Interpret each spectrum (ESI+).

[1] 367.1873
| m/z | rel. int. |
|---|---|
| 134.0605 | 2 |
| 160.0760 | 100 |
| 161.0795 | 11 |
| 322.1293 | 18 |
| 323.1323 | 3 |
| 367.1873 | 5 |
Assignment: Tentatively CN(C)CCc1c[nH]c2ccc(OC3OC(CO)C(O)C(O)C3O)cc12 or a related isomer (C18H26N2O6, [M+H]+). Confidence 0.54. Observed at 23 s.
Candidates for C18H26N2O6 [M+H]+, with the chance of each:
- CN(C)CCc1c[nH]c2ccc(OC3OC(CO)C(O)C(O)C3O)cc12 (0.54)
- CN(C)CCc1c[nH]c2cc(OC3OC(CO)C(O)C(O)C3O)ccc12 (0.18)
- something else (0.28)
Peaks:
- 367.1873 C18H27N2O6+ precursor
- 322.1293 C16H20NO6+
- 160.0760 C10H10NO+

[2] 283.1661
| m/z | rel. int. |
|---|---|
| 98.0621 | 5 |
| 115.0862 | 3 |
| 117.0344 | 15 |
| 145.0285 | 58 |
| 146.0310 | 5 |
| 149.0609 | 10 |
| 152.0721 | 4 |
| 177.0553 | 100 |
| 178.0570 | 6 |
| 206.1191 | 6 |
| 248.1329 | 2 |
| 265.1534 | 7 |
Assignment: Formula candidates: C14H23N2O4+ (18% of fragment height). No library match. Observed at 24 s.

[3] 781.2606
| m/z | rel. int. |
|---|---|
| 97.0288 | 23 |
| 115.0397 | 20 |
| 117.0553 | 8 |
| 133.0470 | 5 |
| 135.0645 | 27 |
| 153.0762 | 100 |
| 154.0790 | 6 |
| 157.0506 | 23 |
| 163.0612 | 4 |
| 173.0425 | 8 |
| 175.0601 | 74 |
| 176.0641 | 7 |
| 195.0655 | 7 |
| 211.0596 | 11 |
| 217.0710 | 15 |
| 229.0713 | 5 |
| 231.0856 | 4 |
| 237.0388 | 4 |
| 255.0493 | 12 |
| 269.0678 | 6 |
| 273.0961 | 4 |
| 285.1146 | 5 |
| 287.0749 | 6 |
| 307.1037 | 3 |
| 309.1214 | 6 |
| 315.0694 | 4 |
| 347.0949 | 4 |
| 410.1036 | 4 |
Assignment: Tentative composition C29H49O24+. Confidence 0.55. Observed at 26 s.
Peaks:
- 229.0713 C10H13O6+
- 217.0710 C9H13O6+
- 211.0596 C10H11O5+
- 195.0655 C10H11O4+
- 175.0601 C7H11O5+
- 157.0506 C7H9O4+
- 153.0762 C5H13O5+
- 135.0645 C5H11O4+
- 117.0553 C5H9O3+
- 115.0397 C5H7O3+
- 97.0288 C5H5O2+

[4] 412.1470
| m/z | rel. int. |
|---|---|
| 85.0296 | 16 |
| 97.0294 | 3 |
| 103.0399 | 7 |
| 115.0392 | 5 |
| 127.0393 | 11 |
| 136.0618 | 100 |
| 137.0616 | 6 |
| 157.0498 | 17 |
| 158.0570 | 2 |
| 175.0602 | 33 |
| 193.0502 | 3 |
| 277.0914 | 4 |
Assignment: Tentative composition C16H22N5O8+. Confidence 0.59. Observed at 42 s.
Peaks:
- 175.0602 C7H11O5+
- 157.0498 C7H9O4+
- 136.0618 C5H6N5+
- 127.0393 C6H7O3+
- 115.0392 C5H7O3+
- 103.0399 C4H7O3+

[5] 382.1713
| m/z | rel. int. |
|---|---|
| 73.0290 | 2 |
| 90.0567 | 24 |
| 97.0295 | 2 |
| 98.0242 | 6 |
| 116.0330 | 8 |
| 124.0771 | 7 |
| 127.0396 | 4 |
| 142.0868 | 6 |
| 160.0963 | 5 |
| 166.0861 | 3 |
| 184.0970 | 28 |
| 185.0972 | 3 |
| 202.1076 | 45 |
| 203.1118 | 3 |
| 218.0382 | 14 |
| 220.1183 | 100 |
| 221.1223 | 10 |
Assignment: Tentatively CC(C)(COC1OC(CO)C(O)C(O)C1O)C(O)C(=O)NCCC(=O)O or a related isomer (C15H27NO10, [M+H]+). Likely class: Fatty Acyls. Confidence 0.56. Observed at 43 s.
Candidates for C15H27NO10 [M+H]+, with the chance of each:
- CC(C)(COC1OC(CO)C(O)C(O)C1O)C(O)C(=O)NCCC(=O)O (0.24)
- something else (0.76)
Peaks:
- 220.1183 C9H18NO5+
- 202.1076 C9H16NO4+
- 184.0970 C9H14NO3+
- 160.0963 C7H14NO3+
- 142.0868 C7H12NO2+
- 98.0242 C4H4NO2+

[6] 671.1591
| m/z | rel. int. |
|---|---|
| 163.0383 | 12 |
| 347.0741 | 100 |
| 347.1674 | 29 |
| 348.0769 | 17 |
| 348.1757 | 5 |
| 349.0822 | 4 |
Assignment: Tentative composition C30H32NaO16+. Confidence 0.81. Observed at 85 s.
Peaks:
- 347.0741 C15H16NaO8+

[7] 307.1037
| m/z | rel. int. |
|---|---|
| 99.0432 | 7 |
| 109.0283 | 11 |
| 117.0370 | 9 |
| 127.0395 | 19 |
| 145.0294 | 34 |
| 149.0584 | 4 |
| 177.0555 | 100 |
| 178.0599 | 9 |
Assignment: Tentative composition C12H19O9+. A better scan would help confirm this. Confidence 0.65. Observed at 121 s.
Candidates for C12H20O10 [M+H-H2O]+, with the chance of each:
- CC(O)(CC(=O)O)CC(=O)OCC1OC(O)C(O)C(O)C1O (0.24)
- OCC1=CC(O)C(O)C(OC2C(CO)OC(O)C(O)C2O)O1 (0.03)
- something else (0.73)
Peaks:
- 177.0555 C10H9O3+
- 145.0294 C9H5O2+
- 127.0395 C6H7O3+
- 109.0283 C6H5O2+

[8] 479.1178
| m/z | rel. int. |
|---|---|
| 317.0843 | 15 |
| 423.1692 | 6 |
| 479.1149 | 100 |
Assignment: Tentatively apiosylskimmin, O=c1ccc2ccc(OC3OC(COC4OCC(O)(CO)C4O)C(O)C(O)C3O)cc2o1 or a related isomer (C20H24O12, [M+Na]+). A better scan would help confirm this. Confidence 0.64. Observed at 126 s.
Candidates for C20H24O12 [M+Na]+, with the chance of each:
- apiosylskimmin, O=c1ccc2ccc(OC3OC(COC4OCC(O)(CO)C4O)C(O)C(O)C3O)cc2o1 (0.34)
- O=c1ccc2ccc(OC3OC(CO)C(O)C(O)C3OC3OCC(O)(CO)C3O)cc2o1 (0.13)
- O=c1ccc2ccc(OC3OC(COC4OCC(O)C(O)C4O)C(O)C(O)C3O)cc2o1 (0.05)
- something else (0.48)
Peaks:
- 479.1149 C20H24NaO12+ precursor
- 317.0843 C11H18NaO9+

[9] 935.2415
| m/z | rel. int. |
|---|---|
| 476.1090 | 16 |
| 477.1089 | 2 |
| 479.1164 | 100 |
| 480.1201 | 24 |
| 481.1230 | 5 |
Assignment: Tentatively apiosylskimmin, O=c1ccc2ccc(OC3OC(COC4OCC(O)(CO)C4O)C(O)C(O)C3O)cc2o1 or a related isomer (C20H24O12, [2M+Na]+). This ion alone may not settle the call. Confidence 0.53. Observed at 131 s.
Peaks:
- 479.1164 C20H24NaO12+
- 476.1090 C24H21NaO9+•

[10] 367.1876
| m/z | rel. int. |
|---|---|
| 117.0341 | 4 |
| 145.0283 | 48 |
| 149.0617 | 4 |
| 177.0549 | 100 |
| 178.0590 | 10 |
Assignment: Formula candidates: C18H27N2O6+ (92% of fragment height). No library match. Observed at 140 s.

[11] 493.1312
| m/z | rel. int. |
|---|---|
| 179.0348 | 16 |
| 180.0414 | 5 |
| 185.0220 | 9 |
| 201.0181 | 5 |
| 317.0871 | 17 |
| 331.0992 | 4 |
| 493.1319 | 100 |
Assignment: C21H26NaO12+; most likely C21H26O12 as [M+Na]+. No structure assigned. This ion alone may not settle the call. Confidence 0.75. Observed at 144 s.
Peaks:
- 493.1319 C21H26NaO12+ precursor
- 317.0871 C13H17O9+
- 185.0220 C9H6NaO3+
- 180.0414 C9H8O4+•
- 179.0348 C9H7O4+

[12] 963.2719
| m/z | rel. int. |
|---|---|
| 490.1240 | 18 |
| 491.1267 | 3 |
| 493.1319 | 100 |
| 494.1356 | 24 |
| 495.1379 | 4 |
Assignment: Tentative composition C42H52NaO24+. This ion alone may not settle the call. Confidence 0.73. Observed at 149 s.
Peaks:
- 493.1319 C21H26NaO12+
- 490.1240 C25H23NaO9+•

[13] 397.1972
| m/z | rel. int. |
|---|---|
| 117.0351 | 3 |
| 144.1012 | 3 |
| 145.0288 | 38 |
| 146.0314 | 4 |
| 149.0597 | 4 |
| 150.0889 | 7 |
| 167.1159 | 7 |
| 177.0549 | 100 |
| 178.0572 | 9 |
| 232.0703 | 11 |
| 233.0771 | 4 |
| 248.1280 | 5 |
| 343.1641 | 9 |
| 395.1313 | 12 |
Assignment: C19H29N2O7+; most likely C19H28N2O7 as [M+H]+. No structure assigned. Confidence 0.80. Observed at 155 s.
Peaks:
- 248.1280 C14H18NO3+
- 233.0771 C8H13N2O6+
- 232.0703 C8H12N2O6+•
- 177.0549 C10H9O3+
- 149.0597 C9H9O2+
- 145.0288 C9H5O2+

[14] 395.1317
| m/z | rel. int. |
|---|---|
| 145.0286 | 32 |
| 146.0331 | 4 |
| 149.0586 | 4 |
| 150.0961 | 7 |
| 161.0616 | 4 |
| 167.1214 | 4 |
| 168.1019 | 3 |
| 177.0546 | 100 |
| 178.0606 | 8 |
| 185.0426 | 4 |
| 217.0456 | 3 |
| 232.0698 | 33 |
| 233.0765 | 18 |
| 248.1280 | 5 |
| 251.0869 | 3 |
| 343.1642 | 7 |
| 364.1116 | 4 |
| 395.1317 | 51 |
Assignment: Likely Syringin, COc1cc(C=CCO)cc(OC)c1OC1OC(CO)C(O)C(O)C1O or a close isomer (C17H24O9, [M+Na]+). Likely class: Organooxygen compounds. A better scan would help confirm this. Confidence 0.85. Observed at 157 s.
Candidates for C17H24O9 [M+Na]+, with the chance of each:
- Syringin, COc1cc(C=CCO)cc(OC)c1OC1OC(CO)C(O)C(O)C1O (0.85)
- something else (0.15)
Peaks:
- 395.1317 C17H24NaO9+ precursor
- 177.0546 C10H9O3+
- 145.0286 C9H5O2+

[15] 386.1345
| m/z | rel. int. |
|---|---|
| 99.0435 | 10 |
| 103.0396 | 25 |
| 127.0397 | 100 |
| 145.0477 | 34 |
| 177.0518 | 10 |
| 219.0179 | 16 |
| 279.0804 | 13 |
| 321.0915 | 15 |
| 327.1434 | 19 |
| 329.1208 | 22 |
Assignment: Low-mass fragments fit 127.0397 C6H7O3+, 103.0396 C4H7O3+. No formula scored well. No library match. Observed at 161 s.

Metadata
Source given for the study: food metagenome
Instrument: maXis
Preparation in this study: Standard ethanol extraction of food; C18 reversed-phase UHPLC, Bruker maXis Impact QTOF, positive polarity LC-MS/MS.
Material: Grapefruit_peel
Extract: ethanol
Method: C18 UHPLC, positive mode, maXis Impact
Title: GFOP - Food - plate26 fruit/veg mixed
